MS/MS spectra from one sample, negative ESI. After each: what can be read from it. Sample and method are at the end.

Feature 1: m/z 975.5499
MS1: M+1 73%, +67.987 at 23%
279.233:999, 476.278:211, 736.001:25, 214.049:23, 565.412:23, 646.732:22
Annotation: Ion formula probably C46H86N2NaO14P2-. Another ion of the same compound would help confirm this. RT = 2.5 min Energy setting: 30.

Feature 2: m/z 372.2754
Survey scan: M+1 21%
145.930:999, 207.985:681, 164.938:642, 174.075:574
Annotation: Ion formula probably C20H38NO5-. Some main peaks are unassigned, so the spectrum may be mixed. RT = 3.0 min Energy setting: 30.

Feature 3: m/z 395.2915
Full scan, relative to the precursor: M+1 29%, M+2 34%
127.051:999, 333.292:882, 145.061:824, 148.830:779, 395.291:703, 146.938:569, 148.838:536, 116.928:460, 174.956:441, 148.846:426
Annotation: No confident formula. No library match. RT = 2.8 min Energy setting: 30.

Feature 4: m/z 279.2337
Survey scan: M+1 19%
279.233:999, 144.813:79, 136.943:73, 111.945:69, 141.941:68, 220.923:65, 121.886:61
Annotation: Ion formula probably C18H31O2-. Possibly formed in the source. RT = 2.5 min Energy setting: 30.

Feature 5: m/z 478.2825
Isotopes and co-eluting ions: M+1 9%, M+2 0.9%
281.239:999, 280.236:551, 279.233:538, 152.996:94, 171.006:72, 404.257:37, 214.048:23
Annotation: Likely the lipid LPE 18:2 (C23H44NO7P, [M-H]-). What was isolated is the M+2 isotope of that ion. RT = 2.4 min Energy setting: 30.

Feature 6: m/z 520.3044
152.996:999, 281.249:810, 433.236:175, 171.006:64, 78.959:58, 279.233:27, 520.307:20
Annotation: Likely formula C25H48NO8P ([M-H]-, ion C25H47NO8P-). Class: Glycerophospholipids. The spectrum may be mixed. RT = 2.8 min Energy setting: 30.
Possible structures for C25H48NO8P [M-H]- (probability): CCCCCCCCC=CCCCCCCCC(=O)OCC(O)COP(=O)(O)OCCNC(C)=O, p=0.30; CCCCCCCCC=CCCCCCCCC(=O)NCCOP(=O)(O)OCC(O)COC(C)=O, p=0.15; other, p=0.55

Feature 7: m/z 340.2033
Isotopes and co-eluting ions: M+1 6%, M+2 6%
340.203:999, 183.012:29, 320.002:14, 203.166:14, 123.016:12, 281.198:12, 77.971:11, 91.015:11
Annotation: Ion formula probably C19H31O3S-. What was isolated is the M+1 isotope of that ion. RT = 2.8 min Energy setting: 30.

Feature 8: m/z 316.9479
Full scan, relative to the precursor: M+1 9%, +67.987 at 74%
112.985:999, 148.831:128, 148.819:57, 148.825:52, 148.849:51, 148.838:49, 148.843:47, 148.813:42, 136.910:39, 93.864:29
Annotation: Reads as inorganic or metal-containing ion. RT = 3.0 min Energy setting: 30.

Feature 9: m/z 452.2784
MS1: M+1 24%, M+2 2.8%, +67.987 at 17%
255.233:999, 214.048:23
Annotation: Tentatively the lipid LPE 16:0 (C21H44NO7P, [M-H]-). RT = 3.0 min Energy setting: 30.

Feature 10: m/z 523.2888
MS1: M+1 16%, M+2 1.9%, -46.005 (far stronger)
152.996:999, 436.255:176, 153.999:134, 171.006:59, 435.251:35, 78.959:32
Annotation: The ion is C24H45NO9P-. Class: Glycerophospholipids. What was isolated is the M+1 isotope of that ion. RT = 2.5 min Energy setting: 30.

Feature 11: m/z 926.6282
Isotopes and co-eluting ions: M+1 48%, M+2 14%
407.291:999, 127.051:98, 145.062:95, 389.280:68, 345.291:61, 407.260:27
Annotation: No confident formula. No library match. RT = 2.4 min Energy setting: 30.

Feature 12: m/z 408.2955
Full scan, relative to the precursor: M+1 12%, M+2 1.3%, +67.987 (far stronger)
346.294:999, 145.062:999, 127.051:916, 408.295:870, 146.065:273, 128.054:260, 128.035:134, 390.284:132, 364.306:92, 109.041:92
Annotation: Mass differences fit H2O to 390.284. The ion is C23H39N2O4-. Class: Carboxylic acids and derivatives. What was isolated is the M+1 isotope of that ion. RT = 2.6 min Energy setting: 30.

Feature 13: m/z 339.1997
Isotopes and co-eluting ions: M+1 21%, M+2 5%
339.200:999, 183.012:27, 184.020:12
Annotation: Likely formula C19H32O3S ([M-H]-, ion C19H31O3S-). RT = 2.9 min Energy setting: 30.

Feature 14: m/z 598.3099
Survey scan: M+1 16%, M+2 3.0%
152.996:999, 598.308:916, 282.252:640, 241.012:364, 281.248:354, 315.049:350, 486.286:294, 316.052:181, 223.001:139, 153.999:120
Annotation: The ion is C27H50O12P-. What was isolated is the M+1 isotope of that ion. RT = 2.4 min Energy setting: 30.

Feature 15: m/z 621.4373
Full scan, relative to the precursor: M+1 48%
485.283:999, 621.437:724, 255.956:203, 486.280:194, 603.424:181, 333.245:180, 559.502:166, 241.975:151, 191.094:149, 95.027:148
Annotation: Mass differences fit H2O to 603.424. Ion formula probably C36H61O8-. A better scan would help confirm this. Some main peaks are unassigned, so the spectrum may be mixed. RT = 3.0 min Energy setting: 30.

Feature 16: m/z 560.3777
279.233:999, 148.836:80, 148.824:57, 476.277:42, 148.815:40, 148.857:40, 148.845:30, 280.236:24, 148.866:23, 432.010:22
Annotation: Formula candidates: C29H54NO9- (score 0.08, explains 24%). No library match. RT = 2.4 min Energy setting: 30.

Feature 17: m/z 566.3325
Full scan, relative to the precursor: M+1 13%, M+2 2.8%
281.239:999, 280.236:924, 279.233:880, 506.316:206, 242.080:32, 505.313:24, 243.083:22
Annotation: Tentatively the lipid LPC 18:2 (C26H50NO7P, [M+HCOO]-). What was isolated is the M+2 isotope of that ion. RT = 2.4 min Energy setting: 30.

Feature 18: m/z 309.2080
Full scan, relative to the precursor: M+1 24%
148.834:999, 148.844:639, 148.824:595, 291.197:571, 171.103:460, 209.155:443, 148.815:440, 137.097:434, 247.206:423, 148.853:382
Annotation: Mass differences fit H2O to 291.197. The ion is C18H29O4-. Some main peaks are unassigned, so the spectrum may be mixed. RT = 2.5 min Energy setting: 30.

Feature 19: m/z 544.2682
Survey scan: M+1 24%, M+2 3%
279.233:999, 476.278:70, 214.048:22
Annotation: Formula candidates: C26H43NO9P- (score 0.79, explains 100%). The first would be C26H44NO9P as [M-H]-. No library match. RT = 2.4 min Energy setting: 30.

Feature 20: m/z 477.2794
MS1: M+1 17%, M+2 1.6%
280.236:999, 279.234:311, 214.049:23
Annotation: The ion is C23H43NO7P-. What was isolated is the M+1 isotope of that ion. RT = 2.4 min Energy setting: 30.

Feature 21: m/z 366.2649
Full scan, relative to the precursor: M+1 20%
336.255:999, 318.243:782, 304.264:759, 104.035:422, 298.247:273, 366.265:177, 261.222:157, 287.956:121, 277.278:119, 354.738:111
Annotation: Mass differences fit CH2O to 336.255. Tentatively the lipid FA 18:2 amide of serine (C21H37NO4, [M-H]-). RT = 2.8 min Energy setting: 30.

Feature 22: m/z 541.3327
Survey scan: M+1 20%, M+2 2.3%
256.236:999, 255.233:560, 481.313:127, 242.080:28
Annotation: Mass differences fit C2H4O2 to 481.313. The ion is C25H51NO9P-. What was isolated is the M+1 isotope of that ion. RT = 3.0 min Energy setting: 30.

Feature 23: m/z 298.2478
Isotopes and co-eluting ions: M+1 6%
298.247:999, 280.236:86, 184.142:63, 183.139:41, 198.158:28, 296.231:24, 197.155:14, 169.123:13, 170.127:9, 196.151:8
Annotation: Mass differences fit H2O to 280.236. The ion is C18H33O3-. What was isolated is the M+1 isotope of that ion. RT = 2.4 min Energy setting: 30.

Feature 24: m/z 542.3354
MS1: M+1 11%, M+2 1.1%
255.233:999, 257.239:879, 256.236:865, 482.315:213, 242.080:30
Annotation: Mass differences fit C2H4O2 to 482.315. Tentatively the lipid LPC 16:0 (C24H50NO7P, [M+HCOO]-). What was isolated is the M+2 isotope of that ion. RT = 3.0 min Energy setting: 30.

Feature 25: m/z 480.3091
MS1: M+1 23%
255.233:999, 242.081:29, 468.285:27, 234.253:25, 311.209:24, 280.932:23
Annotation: Likely formula C25H43N3O6 ([M-H]-, ion C25H42N3O6-). RT = 3.0 min Energy setting: 30.
Possible structures for C25H43N3O6 [M-H]- (probability): P-Ara-C, CCCCCCCCCCCCCCCC(=O)OCC1OC(n2ccc(N)nc2=O)C(O)C1O, p=0.42; CCCCCCCCCCCCCCCC(=O)OC1C(O)C(CO)OC1n1ccc(N)nc1=O, p=0.03; other, p=0.55

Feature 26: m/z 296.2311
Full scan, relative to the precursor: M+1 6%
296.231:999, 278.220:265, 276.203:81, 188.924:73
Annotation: Mass differences fit H2O to 278.220. Ion formula probably C18H31O3-. What was isolated is the M+1 isotope of that ion. RT = 2.8 min Energy setting: 30.

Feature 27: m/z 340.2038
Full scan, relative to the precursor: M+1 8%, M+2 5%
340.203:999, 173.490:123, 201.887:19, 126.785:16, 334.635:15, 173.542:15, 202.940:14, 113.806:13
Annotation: Ion formula probably C19H31O3S-. What was isolated is the M+1 isotope of that ion. RT = 2.7 min Energy setting: 30.

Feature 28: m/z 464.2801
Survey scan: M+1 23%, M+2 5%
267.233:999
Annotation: Likely the lipid LPE 17:1 (C22H44NO7P, [M-H]-). RT = 2.6 min Energy setting: 30.

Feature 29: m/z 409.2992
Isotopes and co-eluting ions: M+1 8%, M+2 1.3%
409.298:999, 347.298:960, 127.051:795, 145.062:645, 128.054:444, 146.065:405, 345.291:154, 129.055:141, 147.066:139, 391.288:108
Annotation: Mass differences fit H2O to 391.288. Ion formula probably C23H39N2O4-. What was isolated is the M+2 isotope of that ion. RT = 2.4 min Energy setting: 30.

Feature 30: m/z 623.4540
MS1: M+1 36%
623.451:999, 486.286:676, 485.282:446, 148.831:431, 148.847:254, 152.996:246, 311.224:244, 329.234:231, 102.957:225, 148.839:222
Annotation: The ion is C36H63O8-. Another ion of the same compound would help confirm this. Some main peaks are unassigned, so the spectrum may be mixed. RT = 2.7 min Energy setting: 30.

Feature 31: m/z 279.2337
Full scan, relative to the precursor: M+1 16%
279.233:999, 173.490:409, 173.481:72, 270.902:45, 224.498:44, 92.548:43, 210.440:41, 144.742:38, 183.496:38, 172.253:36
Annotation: The ion is C18H31O2-. Possibly formed in the source. RT = 2.4 min Energy setting: 30.

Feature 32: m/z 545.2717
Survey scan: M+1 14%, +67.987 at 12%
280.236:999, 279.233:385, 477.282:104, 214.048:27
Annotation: No confident formula. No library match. RT = 2.4 min Energy setting: 30.

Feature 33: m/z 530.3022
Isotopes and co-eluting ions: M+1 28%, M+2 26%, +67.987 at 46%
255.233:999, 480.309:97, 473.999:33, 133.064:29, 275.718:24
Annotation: Likely the lipid LPC 16:0 (C24H50NO7P, [M+Cl]-). A better scan would help confirm this. RT = 3.0 min Energy setting: 30.

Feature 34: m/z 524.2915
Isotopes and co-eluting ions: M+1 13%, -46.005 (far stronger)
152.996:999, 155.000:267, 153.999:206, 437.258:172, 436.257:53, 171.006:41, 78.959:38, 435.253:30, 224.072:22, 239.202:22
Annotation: The ion is C24H45NO9P-. What was isolated is the M+2 isotope of that ion. RT = 2.4 min Energy setting: 30.

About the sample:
Species: Helicoverpa armigera
Mass spectrometer: Thermo Fusion Tribrid Orbitrap
Study design: Helicoverpa armigera larvae were fed an artificial diet with or without a recombinant Capsicum annuum protease inhibitor (rCanPI-7). Whole larvae were sampled at early, mid and late response times for lipidomics to study metabolic and lipid adaptation to dietary protease inhibitor stress.
Sample: method: negative mode; treatment: artificial diet (control); material: whole larvae; time: late response (48 h); medium: artificial diet
Dataset: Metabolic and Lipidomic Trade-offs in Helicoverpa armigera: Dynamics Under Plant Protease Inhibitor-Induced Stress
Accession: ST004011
